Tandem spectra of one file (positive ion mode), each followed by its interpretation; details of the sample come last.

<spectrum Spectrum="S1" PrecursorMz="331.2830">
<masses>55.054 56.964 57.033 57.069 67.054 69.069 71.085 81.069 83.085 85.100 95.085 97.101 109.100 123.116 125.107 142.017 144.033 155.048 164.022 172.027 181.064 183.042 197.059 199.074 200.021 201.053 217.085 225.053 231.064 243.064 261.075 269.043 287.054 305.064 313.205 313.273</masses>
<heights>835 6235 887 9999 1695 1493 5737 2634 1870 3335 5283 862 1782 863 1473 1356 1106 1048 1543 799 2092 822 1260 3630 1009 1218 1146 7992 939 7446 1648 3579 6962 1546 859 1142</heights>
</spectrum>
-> Tentatively the lipid MG 16:0 (C19H38O4, [M+H]+). Some main peaks are unassigned, so the spectrum may be mixed. RT = 1.4 min

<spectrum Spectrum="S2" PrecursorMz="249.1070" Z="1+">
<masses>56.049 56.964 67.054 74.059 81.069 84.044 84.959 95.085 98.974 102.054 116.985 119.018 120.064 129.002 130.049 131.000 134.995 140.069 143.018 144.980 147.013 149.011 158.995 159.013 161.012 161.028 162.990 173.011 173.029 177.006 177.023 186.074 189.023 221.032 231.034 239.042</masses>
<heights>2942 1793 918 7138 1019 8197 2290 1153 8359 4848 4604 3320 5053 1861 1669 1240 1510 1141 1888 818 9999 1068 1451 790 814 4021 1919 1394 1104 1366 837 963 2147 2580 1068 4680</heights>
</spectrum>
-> Ion formula C9H17N2O6+; adduct and structure open. Some main peaks are unassigned, so the spectrum may be mixed. RT = 1.4 min

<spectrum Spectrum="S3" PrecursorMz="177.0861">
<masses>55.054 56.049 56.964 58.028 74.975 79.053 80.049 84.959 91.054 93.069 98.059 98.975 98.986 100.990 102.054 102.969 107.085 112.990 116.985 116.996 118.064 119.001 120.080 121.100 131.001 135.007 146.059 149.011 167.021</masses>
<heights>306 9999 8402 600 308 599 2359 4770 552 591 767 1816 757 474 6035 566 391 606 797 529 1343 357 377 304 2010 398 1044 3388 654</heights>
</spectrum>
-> C6H13N2O4+; most likely C6H12N2O4 as [M+H]+. No structure assigned. Some main peaks are unassigned, so the spectrum may be mixed. RT = 1.4 min

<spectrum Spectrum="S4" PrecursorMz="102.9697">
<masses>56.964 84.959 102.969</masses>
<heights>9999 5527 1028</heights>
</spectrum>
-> Probably not a sample metabolite as such: calcium adduct ion, CaCH3O3+. (p = 0.91). RT = 1.4 min

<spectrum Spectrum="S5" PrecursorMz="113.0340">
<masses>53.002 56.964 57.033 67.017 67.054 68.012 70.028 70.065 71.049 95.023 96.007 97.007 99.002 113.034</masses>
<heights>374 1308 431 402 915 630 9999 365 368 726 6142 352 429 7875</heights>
<label>"" "" "C3H5O+ loss of CN2O" "" "" "C3H2NO+ loss of CH3NO" "C3H4NO+ loss of HNCO" "" "" "C4H3N2O+ loss of H2O" "C4H2NO2+ loss of NH3" "" "" "C4H5N2O2+ precursor"</label>
</spectrum>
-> Tentatively Uracil, O=c1cc[nH]c(=O)[nH]1 (C4H4N2O2, [M+H]+). Class: Diazines. (p = 0.61). RT = 1.4 min.
Ranked candidates for C4H4N2O2 [M+H]+: Uracil, O=c1cc[nH]c(=O)[nH]1 (0.61) | something else (0.39)

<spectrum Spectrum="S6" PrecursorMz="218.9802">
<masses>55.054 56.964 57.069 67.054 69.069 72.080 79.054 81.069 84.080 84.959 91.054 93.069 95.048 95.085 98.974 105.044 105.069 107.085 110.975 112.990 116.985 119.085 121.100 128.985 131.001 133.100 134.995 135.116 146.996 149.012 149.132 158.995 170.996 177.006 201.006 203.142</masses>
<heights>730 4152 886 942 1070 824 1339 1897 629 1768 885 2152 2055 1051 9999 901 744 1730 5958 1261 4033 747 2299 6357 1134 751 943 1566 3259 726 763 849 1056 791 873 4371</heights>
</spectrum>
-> Probably not a sample metabolite as such: calcium adduct ion, CaC5H7O7+. (p = 0.52). RT = 1.4 min

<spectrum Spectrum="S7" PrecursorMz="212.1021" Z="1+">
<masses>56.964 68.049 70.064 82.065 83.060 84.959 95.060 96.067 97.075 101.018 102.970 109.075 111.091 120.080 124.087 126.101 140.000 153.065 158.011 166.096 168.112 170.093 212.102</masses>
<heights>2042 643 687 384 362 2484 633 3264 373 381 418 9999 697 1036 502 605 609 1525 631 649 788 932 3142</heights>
<label>"" "C4H6N+ loss of C5H8N2O3" "C4H8N+ loss of C5H6N2O3" "" "" "" "C5H7N2+ from *Cc1cncn1C" "" "" "" "" "C6H9N2+ loss of C3H5NO3" "C6H11N2+ loss of C3H3NO3" "C8H10N+ loss of CH4N2O3" "C6H10N3+ loss of C3H4O3" "C6H12N3+ loss of C3H2O3" "" "C7H9N2O2+ from *C(Cc1cncn1C)C(=O)O" "" "C8H12N3O+ loss of CH2O2" "C8H14N3O+ loss of CO2" "" "C9H14N3O3+ precursor"</label>
</spectrum>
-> Likely N-Acetyl-3-methylhistidine, CC(=O)NC(Cc1cncn1C)C(=O)O (C9H13N3O3, [M+H]+). Class: Carboxylic acids and derivatives. (p = 0.75). RT = 1.4 min.
Ranked candidates for C9H13N3O3 [M+H]+: N-Acetyl-3-methylhistidine, CC(=O)NC(Cc1cncn1C)C(=O)O (0.75) | something else (0.25)

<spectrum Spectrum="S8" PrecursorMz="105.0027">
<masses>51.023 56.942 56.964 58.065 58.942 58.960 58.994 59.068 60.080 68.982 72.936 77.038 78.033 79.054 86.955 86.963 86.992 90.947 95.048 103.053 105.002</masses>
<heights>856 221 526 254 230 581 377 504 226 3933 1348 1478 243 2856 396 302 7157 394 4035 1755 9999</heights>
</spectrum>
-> Neutral losses: H2O to 86.992, 2 H2O to 68.982. RT = 1.4 min

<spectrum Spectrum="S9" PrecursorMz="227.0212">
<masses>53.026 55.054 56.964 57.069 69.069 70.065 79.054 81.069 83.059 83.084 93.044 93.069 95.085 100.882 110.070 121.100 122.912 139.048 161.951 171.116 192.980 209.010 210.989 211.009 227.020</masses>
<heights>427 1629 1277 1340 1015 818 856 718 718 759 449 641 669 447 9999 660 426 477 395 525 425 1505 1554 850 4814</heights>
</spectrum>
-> Neutral losses: H2O to 209.010. Small ions: 83.059 C4H7N2+, 79.054 C6H7+, 69.069 C5H9+, 57.069 C4H9+, 55.054 C4H7+. RT = 1.5 min

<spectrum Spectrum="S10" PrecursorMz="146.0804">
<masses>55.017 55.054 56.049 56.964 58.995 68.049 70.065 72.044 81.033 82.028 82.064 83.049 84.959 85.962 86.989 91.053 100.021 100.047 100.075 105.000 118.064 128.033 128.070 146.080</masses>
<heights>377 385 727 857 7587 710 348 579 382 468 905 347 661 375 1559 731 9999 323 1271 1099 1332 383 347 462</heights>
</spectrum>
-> Ion formula probably C6H12NO3+. Some main peaks are unassigned, so the spectrum may be mixed. RT = 1.4 min

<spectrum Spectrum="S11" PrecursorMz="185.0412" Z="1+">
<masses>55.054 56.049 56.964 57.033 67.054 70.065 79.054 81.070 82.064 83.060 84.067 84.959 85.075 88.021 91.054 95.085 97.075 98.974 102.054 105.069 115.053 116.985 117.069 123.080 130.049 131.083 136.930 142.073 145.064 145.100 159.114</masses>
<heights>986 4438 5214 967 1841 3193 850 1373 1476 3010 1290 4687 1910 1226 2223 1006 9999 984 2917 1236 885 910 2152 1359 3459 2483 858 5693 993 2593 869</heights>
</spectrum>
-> Small ions: 57.033 C3H5O+, 55.054 C4H7+. RT = 1.4 min

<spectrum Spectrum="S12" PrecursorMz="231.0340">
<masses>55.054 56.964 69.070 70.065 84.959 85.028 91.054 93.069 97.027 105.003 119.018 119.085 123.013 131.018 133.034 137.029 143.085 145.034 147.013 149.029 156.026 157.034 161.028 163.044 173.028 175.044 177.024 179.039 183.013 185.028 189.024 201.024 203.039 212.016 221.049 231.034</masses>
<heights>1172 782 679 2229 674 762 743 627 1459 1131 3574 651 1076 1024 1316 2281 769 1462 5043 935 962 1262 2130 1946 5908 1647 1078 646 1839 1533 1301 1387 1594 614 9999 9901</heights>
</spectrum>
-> Neutral losses: CO to 203.039, CH2O to 201.024, CH2O2 to 185.028, C3H2O3 to 145.034. RT = 1.4 min

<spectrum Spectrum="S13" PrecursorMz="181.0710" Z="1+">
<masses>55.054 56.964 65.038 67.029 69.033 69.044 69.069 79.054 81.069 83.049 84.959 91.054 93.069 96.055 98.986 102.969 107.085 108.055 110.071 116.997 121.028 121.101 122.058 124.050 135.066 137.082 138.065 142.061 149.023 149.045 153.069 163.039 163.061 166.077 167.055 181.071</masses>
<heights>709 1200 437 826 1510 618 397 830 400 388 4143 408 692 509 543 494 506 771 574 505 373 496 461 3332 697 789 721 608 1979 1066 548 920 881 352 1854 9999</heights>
<label>"C4H7+ loss of C3H2N4O2" "" "C5H5+ loss of C2H4N4O2" "C3H3N2+ loss of C4H6N2O2" "C4H5O+ loss of C3H4N4O" "C3H5N2+ loss of C4H4N2O2" "C5H9+ loss of C2N4O2" "" "" "C5H7O+ loss of C2H2N4O" "" "" "" "C4H6N3+ loss of C3H3NO2" "" "" "" "C5H6N3+ loss of C2H3NO2" "C5H8N3+ loss of C2HNO2" "" "" "" "" "C5H6N3O+ loss of C2H3NO" "C6H7N4+ loss of CH2O2" "C6H9N4+ loss of CO2" "C6H8N3O+ loss of HNCO" "C5H8N3O2+ loss of C2HN" "" "C6H5N4O+ loss of CH4O" "" "" "C7H7N4O+ loss of H2O" "" "C6H7N4O2+ loss of CH2" "C7H9N4O2+ precursor"</label>
</spectrum>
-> C7H9N4O2+; most likely C7H8N4O2 as [M+H]+. No structure assigned. (p = 0.73). RT = 1.5 min.
Ranked candidates for C7H8N4O2 [M+H]+: Paraxanthine, Cn1c(O)nc2ncn(C)c2c1=O (0.22) | Theophylline, Cn1c(=O)c2[nH]cnc2n(C)c1=O (0.15) | Theobromine, Cn1cnc2c1c(=O)[nH]c(=O)n2C (0.05) | something else (0.58)

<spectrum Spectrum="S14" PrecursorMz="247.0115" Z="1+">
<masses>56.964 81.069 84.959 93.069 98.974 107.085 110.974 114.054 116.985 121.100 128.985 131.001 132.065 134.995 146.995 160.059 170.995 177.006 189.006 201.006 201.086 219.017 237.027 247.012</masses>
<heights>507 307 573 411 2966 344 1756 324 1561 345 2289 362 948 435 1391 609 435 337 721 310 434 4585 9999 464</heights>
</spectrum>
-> Probably not a sample metabolite as such: calcium adduct ion, CaC7H11O7+. (p = 0.86). RT = 1.4 min

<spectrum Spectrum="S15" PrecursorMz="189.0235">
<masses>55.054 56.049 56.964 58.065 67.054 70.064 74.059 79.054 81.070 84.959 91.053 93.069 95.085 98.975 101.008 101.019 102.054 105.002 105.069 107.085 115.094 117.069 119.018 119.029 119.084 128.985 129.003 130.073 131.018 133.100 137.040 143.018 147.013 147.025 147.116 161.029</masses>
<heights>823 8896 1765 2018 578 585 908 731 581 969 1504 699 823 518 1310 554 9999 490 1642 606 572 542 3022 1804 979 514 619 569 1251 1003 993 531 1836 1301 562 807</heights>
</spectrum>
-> Neutral losses: C2H2O to 147.013. RT = 1.4 min

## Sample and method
Organism or sample type: Homo sapiens
Mass spectrometer: Orbitrap Fusion Lumos
Sample metadata: group: suite 3 material B; material: plasma (NIST RM 8231 suite); method: C18 HSS T3, positive mode; extract: cold ethanol protein precipitation
Study: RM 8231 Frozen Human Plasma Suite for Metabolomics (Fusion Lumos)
